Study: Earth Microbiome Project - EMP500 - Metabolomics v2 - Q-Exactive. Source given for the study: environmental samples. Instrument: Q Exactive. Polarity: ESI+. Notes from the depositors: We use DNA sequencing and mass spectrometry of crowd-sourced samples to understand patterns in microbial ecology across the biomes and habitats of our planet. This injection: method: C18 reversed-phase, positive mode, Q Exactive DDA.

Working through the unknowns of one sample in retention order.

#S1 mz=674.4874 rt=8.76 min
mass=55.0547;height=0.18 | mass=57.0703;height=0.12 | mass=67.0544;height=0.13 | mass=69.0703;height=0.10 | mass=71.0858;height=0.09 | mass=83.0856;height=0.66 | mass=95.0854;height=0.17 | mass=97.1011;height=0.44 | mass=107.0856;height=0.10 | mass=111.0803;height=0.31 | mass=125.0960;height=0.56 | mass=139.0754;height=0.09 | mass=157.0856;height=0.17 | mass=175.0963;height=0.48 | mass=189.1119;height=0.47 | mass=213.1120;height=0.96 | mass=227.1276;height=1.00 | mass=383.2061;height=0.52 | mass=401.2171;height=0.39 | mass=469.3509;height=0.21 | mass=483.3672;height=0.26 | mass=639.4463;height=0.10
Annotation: Fragments with one fitting formula: 157.0856 C8H13O3+, 139.0754 C8H11O2+, 125.0960 C8H13O+, 111.0803 C7H11O+, 107.0856 C8H11+, 97.1011 C7H13+, 95.0854 C7H11+, 83.0856 C6H11+, 71.0858 C5H11+, 69.0703 C5H9+, 67.0544 C5H7+, 57.0703 C4H9+. No confident formula. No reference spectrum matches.

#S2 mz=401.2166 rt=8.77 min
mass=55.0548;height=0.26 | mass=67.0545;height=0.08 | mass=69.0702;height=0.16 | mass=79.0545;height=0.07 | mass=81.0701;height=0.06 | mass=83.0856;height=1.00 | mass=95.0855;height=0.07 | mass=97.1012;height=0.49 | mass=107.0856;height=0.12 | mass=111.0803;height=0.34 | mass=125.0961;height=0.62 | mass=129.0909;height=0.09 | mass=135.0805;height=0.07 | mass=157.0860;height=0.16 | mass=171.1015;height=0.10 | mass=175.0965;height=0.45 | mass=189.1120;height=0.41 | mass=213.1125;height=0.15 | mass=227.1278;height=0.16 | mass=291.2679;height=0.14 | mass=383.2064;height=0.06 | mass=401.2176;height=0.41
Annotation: Ion formula probably C20H33O8+. Estimated probability 0.70.
Fragment ions: 55.0548 = C4H7+ | 67.0545 = C5H7+ | 69.0702 = C5H9+ | 79.0545 = C6H7+ | 81.0701 = C6H9+ | 83.0856 = C6H11+ | 95.0855 = C7H11+ | 97.1012 = C7H13+ | 107.0856 = C8H11+ | 111.0803 = C7H11O+ | 125.0961 = C8H13O+ | 129.0909 = C7H13O2+ | 135.0805 = C9H11O+ | 157.0860 = C8H13O3+ | 171.1015 = C9H15O3+ | 175.0965 = C8H15O4+ | 189.1120 = C9H17O4+ | 213.1125 = C11H17O4+ | 227.1278 = C12H19O4+ | 383.2064 = C20H31O7+ (loss of H2O) | 401.2176 = C20H33O8+ precursor

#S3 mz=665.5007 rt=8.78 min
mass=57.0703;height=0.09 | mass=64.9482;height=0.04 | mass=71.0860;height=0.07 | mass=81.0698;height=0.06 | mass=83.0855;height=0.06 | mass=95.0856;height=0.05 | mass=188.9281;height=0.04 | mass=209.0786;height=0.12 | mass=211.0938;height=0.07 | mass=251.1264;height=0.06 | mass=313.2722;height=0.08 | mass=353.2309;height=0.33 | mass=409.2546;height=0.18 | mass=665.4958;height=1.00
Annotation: Fragments with one fitting formula: 95.0856 C7H11+, 83.0855 C6H11+, 81.0698 C6H9+, 71.0860 C5H11+, 57.0703 C4H9+. No confident formula. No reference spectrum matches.

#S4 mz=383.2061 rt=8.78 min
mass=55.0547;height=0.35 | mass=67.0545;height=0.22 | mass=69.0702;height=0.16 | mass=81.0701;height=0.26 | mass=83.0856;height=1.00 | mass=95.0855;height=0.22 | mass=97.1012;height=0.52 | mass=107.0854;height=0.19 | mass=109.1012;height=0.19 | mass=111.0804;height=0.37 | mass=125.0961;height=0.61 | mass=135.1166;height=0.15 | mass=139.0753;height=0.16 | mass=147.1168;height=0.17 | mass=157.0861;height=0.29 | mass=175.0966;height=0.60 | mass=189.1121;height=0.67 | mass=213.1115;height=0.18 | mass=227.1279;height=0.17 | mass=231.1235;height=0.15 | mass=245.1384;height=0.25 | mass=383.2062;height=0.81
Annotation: Ion formula probably C20H31O7+. Estimated probability 0.81.
Fragment ions: 55.0547 = C4H7+ | 67.0545 = C5H7+ | 69.0702 = C5H9+ | 81.0701 = C6H9+ | 83.0856 = C6H11+ | 95.0855 = C7H11+ | 97.1012 = C7H13+ | 107.0854 = C8H11+ | 109.1012 = C8H13+ | 111.0804 = C7H11O+ | 125.0961 = C8H13O+ | 135.1166 = C10H15+ | 139.0753 = C8H11O2+ | 147.1168 = C11H15+ | 157.0861 = C8H13O3+ | 175.0966 = C8H15O4+ | 189.1121 = C9H17O4+ | 213.1115 = C11H17O4+ | 227.1279 = C12H19O4+ | 231.1235 = C11H19O5+ | 245.1384 = C12H21O5+ | 383.2062 = C20H31O7+ precursor

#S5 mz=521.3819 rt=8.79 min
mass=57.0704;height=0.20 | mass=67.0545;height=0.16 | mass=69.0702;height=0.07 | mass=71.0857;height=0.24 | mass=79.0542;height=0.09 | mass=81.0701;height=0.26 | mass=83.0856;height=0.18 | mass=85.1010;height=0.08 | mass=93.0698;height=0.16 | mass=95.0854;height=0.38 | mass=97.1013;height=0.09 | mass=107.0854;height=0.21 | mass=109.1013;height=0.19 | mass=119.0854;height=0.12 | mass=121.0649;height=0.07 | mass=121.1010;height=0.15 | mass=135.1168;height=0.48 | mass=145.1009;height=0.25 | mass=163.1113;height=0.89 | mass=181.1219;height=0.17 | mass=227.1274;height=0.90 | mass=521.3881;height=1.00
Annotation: Fragments with one fitting formula: 163.1113 C11H15O+, 145.1009 C11H13+, 135.1168 C10H15+, 121.0649 C8H9O+, 119.0854 C9H11+, 109.1013 C8H13+, 107.0854 C8H11+, 97.1013 C7H13+, 95.0854 C7H11+, 93.0698 C7H9+, 85.1010 C6H13+, 83.0856 C6H11+, 81.0701 C6H9+, 79.0542 C6H7+, 71.0857 C5H11+, 69.0702 C5H9+, 67.0545 C5H7+. Formula candidates: C31H53O6+, score 0.40. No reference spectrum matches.

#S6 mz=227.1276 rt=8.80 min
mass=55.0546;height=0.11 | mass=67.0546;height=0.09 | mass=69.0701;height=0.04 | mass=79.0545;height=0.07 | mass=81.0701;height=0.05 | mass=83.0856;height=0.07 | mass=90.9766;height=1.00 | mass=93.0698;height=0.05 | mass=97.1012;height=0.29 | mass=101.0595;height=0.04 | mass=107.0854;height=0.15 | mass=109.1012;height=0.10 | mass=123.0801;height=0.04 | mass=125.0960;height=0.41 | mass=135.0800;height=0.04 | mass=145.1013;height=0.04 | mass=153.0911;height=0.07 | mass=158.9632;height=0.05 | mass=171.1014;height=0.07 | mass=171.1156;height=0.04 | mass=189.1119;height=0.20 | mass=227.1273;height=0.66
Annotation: The ion is C12H19O4+. Estimated probability 0.99.
Fragment ions: 55.0546 = C4H7+ | 67.0546 = C5H7+ | 69.0701 = C5H9+ | 79.0545 = C6H7+ | 81.0701 = C6H9+ | 83.0856 = C6H11+ | 93.0698 = C7H9+ | 97.1012 = C7H13+ | 107.0854 = C8H11+ | 109.1012 = C8H13+ | 125.0960 = C8H13O+ | 153.0911 = C9H13O2+ (loss of C3H6O2) | 171.1014 = C9H15O3+ (loss of C3H4O) | 189.1119 = C9H17O4+ (loss of C3H2) | 227.1273 = C12H19O4+ precursor

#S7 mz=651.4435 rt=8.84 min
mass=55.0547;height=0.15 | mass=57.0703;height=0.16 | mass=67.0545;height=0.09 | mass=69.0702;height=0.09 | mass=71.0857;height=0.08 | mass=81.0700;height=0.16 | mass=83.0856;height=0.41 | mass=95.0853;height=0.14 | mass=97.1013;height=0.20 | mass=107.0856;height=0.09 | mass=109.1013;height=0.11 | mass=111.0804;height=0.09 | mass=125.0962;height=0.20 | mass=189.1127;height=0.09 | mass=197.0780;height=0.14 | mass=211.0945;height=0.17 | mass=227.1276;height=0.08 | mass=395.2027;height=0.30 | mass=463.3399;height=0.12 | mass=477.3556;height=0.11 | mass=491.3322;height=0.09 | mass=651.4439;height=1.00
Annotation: Ion formula probably C35H64NaO9+.
Fragment ions: 55.0547 = C4H7+ | 57.0703 = C4H9+ | 67.0545 = C5H7+ | 69.0702 = C5H9+ | 71.0857 = C5H11+ | 81.0700 = C6H9+ | 83.0856 = C6H11+ | 95.0853 = C7H11+ | 97.1013 = C7H13+ | 107.0856 = C8H11+ | 109.1013 = C8H13+ | 111.0804 = C7H11O+ | 125.0962 = C8H13O+ | 189.1127 = C9H17O4+ | 197.0780 = C8H14NaO4+ | 211.0945 = C9H16NaO4+ | 227.1276 = C12H19O4+ | 395.2027 = C19H32NaO7+ | 463.3399 = C26H48NaO5+ | 651.4439 = C35H64NaO9+ precursor

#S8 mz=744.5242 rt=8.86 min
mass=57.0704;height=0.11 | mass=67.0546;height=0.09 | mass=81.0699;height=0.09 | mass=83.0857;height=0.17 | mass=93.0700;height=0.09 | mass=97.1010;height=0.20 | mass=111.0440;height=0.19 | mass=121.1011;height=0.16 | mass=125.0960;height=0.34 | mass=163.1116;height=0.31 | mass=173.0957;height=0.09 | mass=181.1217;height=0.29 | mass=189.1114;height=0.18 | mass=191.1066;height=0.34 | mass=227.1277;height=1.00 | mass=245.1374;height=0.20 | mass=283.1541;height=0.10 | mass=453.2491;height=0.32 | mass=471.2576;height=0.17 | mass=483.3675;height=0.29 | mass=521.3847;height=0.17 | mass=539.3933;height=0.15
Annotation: Ion formula probably C40H74NO11+.
Fragment ions: 57.0704 = C4H9+ | 67.0546 = C5H7+ | 81.0699 = C6H9+ | 83.0857 = C6H11+ | 93.0700 = C7H9+ | 97.1010 = C7H13+ | 111.0440 = C6H7O2+ | 125.0960 = C8H13O+ | 163.1116 = C11H15O+ | 173.0957 = C12H13O+ | 181.1217 = C11H17O2+ | 189.1114 = C9H17O4+ | 191.1066 = C12H15O2+ | 227.1277 = C12H19O4+ | 245.1374 = C12H21O5+ | 283.1541 = C15H23O5+ | 471.2576 = C24H39O9+ | 483.3675 = C28H51O6+ | 521.3847 = C31H53O6+ | 539.3933 = C31H55O7+

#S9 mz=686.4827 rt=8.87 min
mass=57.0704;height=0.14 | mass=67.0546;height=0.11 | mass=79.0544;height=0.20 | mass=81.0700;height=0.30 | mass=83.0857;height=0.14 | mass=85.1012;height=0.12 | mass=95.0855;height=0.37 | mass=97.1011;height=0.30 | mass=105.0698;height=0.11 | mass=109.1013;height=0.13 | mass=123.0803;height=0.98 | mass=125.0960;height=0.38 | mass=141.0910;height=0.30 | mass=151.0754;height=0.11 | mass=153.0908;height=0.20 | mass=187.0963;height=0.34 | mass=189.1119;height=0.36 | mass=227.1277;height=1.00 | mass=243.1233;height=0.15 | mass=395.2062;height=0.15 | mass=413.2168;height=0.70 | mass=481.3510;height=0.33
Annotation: Ion formula probably C37H68NO10+.
Fragment ions: 57.0704 = C4H9+ | 67.0546 = C5H7+ | 79.0544 = C6H7+ | 81.0700 = C6H9+ | 83.0857 = C6H11+ | 85.1012 = C6H13+ | 95.0855 = C7H11+ | 97.1011 = C7H13+ | 105.0698 = C8H9+ | 109.1013 = C8H13+ | 123.0803 = C8H11O+ | 125.0960 = C8H13O+ | 141.0910 = C8H13O2+ | 151.0754 = C9H11O2+ | 153.0908 = C9H13O2+ | 187.0963 = C9H15O4+ | 189.1119 = C9H17O4+ | 227.1277 = C12H19O4+ | 243.1233 = C12H19O5+ | 413.2168 = C21H33O8+ | 481.3510 = C28H49O6+

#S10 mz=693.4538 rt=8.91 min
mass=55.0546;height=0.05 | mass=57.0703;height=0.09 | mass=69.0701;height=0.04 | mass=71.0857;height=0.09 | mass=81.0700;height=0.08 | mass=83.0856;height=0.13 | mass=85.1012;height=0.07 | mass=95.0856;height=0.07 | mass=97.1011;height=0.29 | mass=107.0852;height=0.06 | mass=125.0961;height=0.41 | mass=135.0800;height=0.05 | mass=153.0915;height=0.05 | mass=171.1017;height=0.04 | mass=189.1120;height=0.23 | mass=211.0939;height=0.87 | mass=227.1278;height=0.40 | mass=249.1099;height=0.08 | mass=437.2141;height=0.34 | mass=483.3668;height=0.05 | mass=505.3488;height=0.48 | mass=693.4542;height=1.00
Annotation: Ion formula probably C37H66NaO10+.
Fragment ions: 55.0546 = C4H7+ | 57.0703 = C4H9+ | 69.0701 = C5H9+ | 71.0857 = C5H11+ | 81.0700 = C6H9+ | 83.0856 = C6H11+ | 85.1012 = C6H13+ | 95.0856 = C7H11+ | 97.1011 = C7H13+ | 107.0852 = C8H11+ | 125.0961 = C8H13O+ | 135.0800 = C9H11O+ | 153.0915 = C9H13O2+ | 171.1017 = C9H15O3+ | 189.1120 = C9H17O4+ | 211.0939 = C9H16NaO4+ | 227.1278 = C12H19O4+ | 249.1099 = C12H18NaO4+ | 437.2141 = C21H34NaO8+ | 505.3488 = C28H50NaO6+ | 693.4542 = C37H66NaO10+ precursor

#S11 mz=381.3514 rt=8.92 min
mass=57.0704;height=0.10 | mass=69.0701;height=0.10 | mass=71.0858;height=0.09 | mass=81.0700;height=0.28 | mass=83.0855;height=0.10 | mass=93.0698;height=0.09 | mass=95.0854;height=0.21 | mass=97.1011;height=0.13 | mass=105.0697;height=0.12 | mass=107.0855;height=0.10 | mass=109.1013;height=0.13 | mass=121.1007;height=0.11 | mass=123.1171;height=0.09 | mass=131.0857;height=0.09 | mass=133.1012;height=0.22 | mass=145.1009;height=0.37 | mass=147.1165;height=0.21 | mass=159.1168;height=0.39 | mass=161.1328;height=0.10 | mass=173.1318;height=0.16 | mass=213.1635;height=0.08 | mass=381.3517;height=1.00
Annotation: C28H45+; most likely C28H48O2 as [M+H-2H2O]+. No structure assigned. Likely class: Steroids and steroid derivatives. Estimated probability 0.83.
Fragment ions: 57.0704 = C4H9+ | 69.0701 = C5H9+ | 71.0858 = C5H11+ | 81.0700 = C6H9+ | 83.0855 = C6H11+ | 93.0698 = C7H9+ | 95.0854 = C7H11+ | 97.1011 = C7H13+ | 105.0697 = C8H9+ | 107.0855 = C8H11+ | 109.1013 = C8H13+ | 123.1171 = C9H15+ | 131.0857 = C10H11+ | 133.1012 = C10H13+ | 145.1009 = C11H13+ | 147.1165 = C11H15+ | 159.1168 = C12H15+ | 161.1328 = C12H17+ | 173.1318 = C13H17+ | 213.1635 = C16H21+ | 381.3517 = C28H45+ precursor

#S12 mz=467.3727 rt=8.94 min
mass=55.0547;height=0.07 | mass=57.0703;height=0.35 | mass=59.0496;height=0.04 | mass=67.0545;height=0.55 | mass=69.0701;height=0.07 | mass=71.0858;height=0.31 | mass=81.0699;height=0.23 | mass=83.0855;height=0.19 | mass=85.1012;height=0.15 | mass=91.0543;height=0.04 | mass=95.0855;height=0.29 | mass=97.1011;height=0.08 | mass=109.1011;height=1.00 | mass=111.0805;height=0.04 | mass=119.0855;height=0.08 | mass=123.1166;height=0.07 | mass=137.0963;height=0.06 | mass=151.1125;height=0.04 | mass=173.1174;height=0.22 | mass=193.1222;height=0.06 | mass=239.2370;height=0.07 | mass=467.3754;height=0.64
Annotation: Ion formula probably C28H51O5+. Estimated probability 0.81.
Fragment ions: 55.0547 = C4H7+ | 57.0703 = C4H9+ | 67.0545 = C5H7+ | 69.0701 = C5H9+ | 71.0858 = C5H11+ | 81.0699 = C6H9+ | 83.0855 = C6H11+ | 85.1012 = C6H13+ | 95.0855 = C7H11+ | 97.1011 = C7H13+ | 109.1011 = C8H13+ | 119.0855 = C9H11+ | 123.1166 = C9H15+ | 137.0963 = C9H13O+ | 173.1174 = C9H17O3+ | 193.1222 = C12H17O2+ | 239.2370 = C16H31O+ | 467.3754 = C28H51O5+ precursor

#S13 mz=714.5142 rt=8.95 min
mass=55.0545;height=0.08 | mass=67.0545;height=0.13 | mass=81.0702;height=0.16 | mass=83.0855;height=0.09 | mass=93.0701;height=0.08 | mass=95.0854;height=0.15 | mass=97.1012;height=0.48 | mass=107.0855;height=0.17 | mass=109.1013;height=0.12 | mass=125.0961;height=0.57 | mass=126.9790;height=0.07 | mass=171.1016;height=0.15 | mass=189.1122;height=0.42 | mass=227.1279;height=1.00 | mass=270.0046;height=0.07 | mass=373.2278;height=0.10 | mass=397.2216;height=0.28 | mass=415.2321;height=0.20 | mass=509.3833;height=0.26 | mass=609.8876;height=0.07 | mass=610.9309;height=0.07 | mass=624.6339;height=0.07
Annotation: Ion formula probably C39H72NO10+.
Fragment ions: 55.0545 = C4H7+ | 67.0545 = C5H7+ | 81.0702 = C6H9+ | 83.0855 = C6H11+ | 93.0701 = C7H9+ | 95.0854 = C7H11+ | 97.1012 = C7H13+ | 107.0855 = C8H11+ | 109.1013 = C8H13+ | 125.0961 = C8H13O+ | 171.1016 = C9H15O3+ | 189.1122 = C9H17O4+ | 227.1279 = C12H19O4+ | 397.2216 = C21H33O7+ | 415.2321 = C21H35O8+ | 509.3833 = C30H53O6+

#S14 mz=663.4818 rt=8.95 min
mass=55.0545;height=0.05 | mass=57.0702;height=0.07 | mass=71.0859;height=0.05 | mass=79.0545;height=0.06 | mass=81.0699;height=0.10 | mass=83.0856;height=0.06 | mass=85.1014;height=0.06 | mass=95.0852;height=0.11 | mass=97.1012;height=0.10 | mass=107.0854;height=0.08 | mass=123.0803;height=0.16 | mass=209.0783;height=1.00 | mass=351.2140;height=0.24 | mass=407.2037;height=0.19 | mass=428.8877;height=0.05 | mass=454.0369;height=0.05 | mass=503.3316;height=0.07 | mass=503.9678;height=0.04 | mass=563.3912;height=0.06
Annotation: C37H68NaO8+; most likely C37H68O8 as [M+Na]+. No structure assigned. This scan alone may not settle the call. Estimated probability 0.76.
Fragment ions: 55.0545 = C4H7+ | 57.0702 = C4H9+ | 71.0859 = C5H11+ | 79.0545 = C6H7+ | 81.0699 = C6H9+ | 83.0856 = C6H11+ | 85.1014 = C6H13+ | 95.0852 = C7H11+ | 97.1012 = C7H13+ | 107.0854 = C8H11+ | 123.0803 = C8H11O+ | 209.0783 = C9H14NaO4+ | 351.2140 = C18H32NaO5+ | 407.2037 = C20H32NaO7+ | 563.3912 = C31H56NaO7+

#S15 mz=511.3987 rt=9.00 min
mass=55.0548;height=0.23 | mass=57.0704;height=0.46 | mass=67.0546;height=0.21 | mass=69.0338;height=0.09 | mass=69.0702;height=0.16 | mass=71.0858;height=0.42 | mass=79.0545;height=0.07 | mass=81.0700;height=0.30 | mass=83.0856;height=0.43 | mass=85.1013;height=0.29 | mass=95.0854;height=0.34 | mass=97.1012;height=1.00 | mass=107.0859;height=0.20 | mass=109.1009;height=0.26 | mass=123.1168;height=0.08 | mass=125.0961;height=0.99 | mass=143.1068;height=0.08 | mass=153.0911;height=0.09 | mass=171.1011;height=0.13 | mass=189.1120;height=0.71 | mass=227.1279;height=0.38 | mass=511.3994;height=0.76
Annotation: Ion formula probably C30H55O6+. Estimated probability 0.81.
Fragment ions: 55.0548 = C4H7+ | 57.0704 = C4H9+ | 67.0546 = C5H7+ | 69.0338 = C4H5O+ | 69.0702 = C5H9+ | 71.0858 = C5H11+ | 79.0545 = C6H7+ | 81.0700 = C6H9+ | 83.0856 = C6H11+ | 85.1013 = C6H13+ | 95.0854 = C7H11+ | 97.1012 = C7H13+ | 107.0859 = C8H11+ | 109.1009 = C8H13+ | 123.1168 = C9H15+ | 125.0961 = C8H13O+ | 143.1068 = C8H15O2+ | 153.0911 = C9H13O2+ | 171.1011 = C9H15O3+ | 189.1120 = C9H17O4+ | 227.1279 = C12H19O4+ | 511.3994 = C30H55O6+ precursor

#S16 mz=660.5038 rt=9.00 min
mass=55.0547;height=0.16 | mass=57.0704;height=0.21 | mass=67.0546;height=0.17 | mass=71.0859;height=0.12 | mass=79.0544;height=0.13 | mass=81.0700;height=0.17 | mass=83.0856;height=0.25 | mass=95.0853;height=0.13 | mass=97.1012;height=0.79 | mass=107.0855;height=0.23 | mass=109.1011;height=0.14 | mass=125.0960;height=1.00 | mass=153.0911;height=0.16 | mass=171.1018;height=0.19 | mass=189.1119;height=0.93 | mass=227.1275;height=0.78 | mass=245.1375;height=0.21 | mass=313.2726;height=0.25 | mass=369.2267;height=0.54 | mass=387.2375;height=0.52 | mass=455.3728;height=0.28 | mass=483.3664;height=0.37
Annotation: Ion formula probably C36H70NO9+.
Fragment ions: 55.0547 = C4H7+ | 57.0704 = C4H9+ | 67.0546 = C5H7+ | 71.0859 = C5H11+ | 79.0544 = C6H7+ | 81.0700 = C6H9+ | 83.0856 = C6H11+ | 95.0853 = C7H11+ | 97.1012 = C7H13+ | 107.0855 = C8H11+ | 109.1011 = C8H13+ | 125.0960 = C8H13O+ | 153.0911 = C9H13O2+ | 171.1018 = C9H15O3+ | 189.1119 = C9H17O4+ | 227.1275 = C12H19O4+ | 245.1375 = C12H21O5+ | 313.2726 = C19H37O3+ | 387.2375 = C20H35O7+ | 455.3728 = C27H51O5+ | 483.3664 = C28H51O6+

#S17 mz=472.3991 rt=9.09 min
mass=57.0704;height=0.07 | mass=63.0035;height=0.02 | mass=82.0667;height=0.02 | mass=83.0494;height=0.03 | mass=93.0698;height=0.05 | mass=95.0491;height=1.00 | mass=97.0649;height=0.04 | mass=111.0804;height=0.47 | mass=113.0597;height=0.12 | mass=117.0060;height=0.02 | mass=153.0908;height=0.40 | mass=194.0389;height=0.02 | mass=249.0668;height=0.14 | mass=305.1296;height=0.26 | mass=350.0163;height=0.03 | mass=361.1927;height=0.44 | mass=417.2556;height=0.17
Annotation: Ion formula probably C27H54NO5+. Estimated probability 0.51.
Fragment ions: 57.0704 = C4H9+ | 93.0698 = C7H9+ | 95.0491 = C6H7O+ | 111.0804 = C7H11O+ | 113.0597 = C6H9O2+ | 153.0908 = C9H13O2+

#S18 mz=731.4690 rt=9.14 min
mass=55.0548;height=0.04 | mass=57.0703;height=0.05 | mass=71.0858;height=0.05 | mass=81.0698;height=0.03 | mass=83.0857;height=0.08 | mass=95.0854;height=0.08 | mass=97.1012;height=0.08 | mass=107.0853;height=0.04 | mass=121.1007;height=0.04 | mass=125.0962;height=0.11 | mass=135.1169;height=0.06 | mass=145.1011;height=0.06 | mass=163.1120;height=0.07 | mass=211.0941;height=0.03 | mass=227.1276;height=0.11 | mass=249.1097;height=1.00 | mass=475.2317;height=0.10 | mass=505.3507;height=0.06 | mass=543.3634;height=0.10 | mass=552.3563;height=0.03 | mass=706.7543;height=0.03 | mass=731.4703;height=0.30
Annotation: C40H68NaO10+; most likely C40H68O10 as [M+Na]+. No structure assigned. This ion alone may not settle the call. Estimated probability 0.75.
Fragment ions: 57.0703 = C4H9+ | 71.0858 = C5H11+ | 83.0857 = C6H11+ | 95.0854 = C7H11+ | 97.1012 = C7H13+ | 107.0853 = C8H11+ | 125.0962 = C8H13O+ | 135.1169 = C10H15+ | 145.1011 = C11H13+ | 163.1120 = C11H15O+ | 227.1276 = C12H19O4+ | 249.1097 = C12H18NaO4+ | 731.4703 = C40H68NaO10+ precursor

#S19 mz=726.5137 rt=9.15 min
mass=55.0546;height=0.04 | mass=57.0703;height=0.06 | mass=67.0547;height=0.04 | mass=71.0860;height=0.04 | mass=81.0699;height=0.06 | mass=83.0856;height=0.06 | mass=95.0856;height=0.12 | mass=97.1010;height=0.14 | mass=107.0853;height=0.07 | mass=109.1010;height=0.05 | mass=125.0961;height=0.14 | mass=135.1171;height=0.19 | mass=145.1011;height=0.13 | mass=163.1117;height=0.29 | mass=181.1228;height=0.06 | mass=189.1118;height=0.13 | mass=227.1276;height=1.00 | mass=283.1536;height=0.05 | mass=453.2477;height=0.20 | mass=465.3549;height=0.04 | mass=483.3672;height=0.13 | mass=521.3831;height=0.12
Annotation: C40H72NO10+; most likely C40H68O10 as [M+NH4]+. No structure assigned. Estimated probability 0.81.
Fragment ions: 55.0546 = C4H7+ | 57.0703 = C4H9+ | 67.0547 = C5H7+ | 71.0860 = C5H11+ | 81.0699 = C6H9+ | 83.0856 = C6H11+ | 95.0856 = C7H11+ | 97.1010 = C7H13+ | 107.0853 = C8H11+ | 109.1010 = C8H13+ | 125.0961 = C8H13O+ | 135.1171 = C10H15+ | 145.1011 = C11H13+ | 163.1117 = C11H15O+ | 181.1228 = C11H17O2+ | 189.1118 = C9H17O4+ | 227.1276 = C12H19O4+ | 283.1536 = C15H23O5+ | 453.2477 = C24H37O8+ | 483.3672 = C28H51O6+ | 521.3831 = C31H53O6+

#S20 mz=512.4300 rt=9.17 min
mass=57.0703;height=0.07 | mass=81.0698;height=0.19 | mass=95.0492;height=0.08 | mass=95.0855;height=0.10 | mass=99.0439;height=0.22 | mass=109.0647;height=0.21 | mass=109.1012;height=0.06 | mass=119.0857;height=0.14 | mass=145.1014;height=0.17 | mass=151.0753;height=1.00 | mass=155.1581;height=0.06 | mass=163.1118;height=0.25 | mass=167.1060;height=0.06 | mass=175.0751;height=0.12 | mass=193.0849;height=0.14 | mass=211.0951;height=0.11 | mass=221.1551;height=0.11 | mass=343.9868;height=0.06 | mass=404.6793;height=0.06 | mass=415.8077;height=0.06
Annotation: Formula candidates: C30H58NO5+, score 0.73. If C30H58NO5+: main product ions: 193.0849 C11H13O3+, 175.0751 C11H11O2+, 167.1060 C10H15O2+, 163.1118 C11H15O+, 151.0753 C9H11O2+, 145.1014 C11H13+, 119.0857 C9H11+, 109.1012 C8H13+, 109.0647 C7H9O+, 99.0439 C5H7O2+, 95.0855 C7H11+, 95.0492 C6H7O+, 81.0698 C6H9+, 57.0703 C4H9+. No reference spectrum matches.

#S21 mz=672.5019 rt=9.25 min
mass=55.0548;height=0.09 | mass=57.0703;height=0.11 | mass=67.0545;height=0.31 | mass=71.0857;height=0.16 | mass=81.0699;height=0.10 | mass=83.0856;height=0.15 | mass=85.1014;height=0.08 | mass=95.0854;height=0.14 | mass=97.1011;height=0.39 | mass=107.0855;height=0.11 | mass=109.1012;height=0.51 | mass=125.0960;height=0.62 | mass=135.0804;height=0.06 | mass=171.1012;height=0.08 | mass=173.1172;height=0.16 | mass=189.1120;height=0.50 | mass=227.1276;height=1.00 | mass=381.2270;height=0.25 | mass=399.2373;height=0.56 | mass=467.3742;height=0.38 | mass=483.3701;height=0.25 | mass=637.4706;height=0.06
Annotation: Ion formula probably C37H70NO9+.
Fragment ions: 55.0548 = C4H7+ | 57.0703 = C4H9+ | 67.0545 = C5H7+ | 71.0857 = C5H11+ | 81.0699 = C6H9+ | 83.0856 = C6H11+ | 85.1014 = C6H13+ | 95.0854 = C7H11+ | 97.1011 = C7H13+ | 107.0855 = C8H11+ | 109.1012 = C8H13+ | 125.0960 = C8H13O+ | 135.0804 = C9H11O+ | 171.1012 = C9H15O3+ | 173.1172 = C9H17O3+ | 189.1120 = C9H17O4+ | 227.1276 = C12H19O4+ | 399.2373 = C21H35O7+ | 467.3742 = C28H51O5+

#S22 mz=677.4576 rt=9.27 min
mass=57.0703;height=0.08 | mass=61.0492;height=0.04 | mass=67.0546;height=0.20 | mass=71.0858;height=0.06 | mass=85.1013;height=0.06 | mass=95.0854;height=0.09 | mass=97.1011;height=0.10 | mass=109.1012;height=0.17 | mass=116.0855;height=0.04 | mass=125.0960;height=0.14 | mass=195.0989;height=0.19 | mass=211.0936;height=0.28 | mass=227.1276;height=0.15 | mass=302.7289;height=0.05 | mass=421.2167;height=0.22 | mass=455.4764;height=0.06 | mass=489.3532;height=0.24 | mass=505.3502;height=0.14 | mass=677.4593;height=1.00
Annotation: Ion formula probably C37H66NaO9+.
Fragment ions: 57.0703 = C4H9+ | 67.0546 = C5H7+ | 71.0858 = C5H11+ | 85.1013 = C6H13+ | 95.0854 = C7H11+ | 97.1011 = C7H13+ | 109.1012 = C8H13+ | 125.0960 = C8H13O+ | 195.0989 = C9H16NaO3+ | 211.0936 = C9H16NaO4+ | 227.1276 = C12H19O4+ | 489.3532 = C28H50NaO5+ | 505.3502 = C28H50NaO6+ | 677.4593 = C37H66NaO9+ precursor
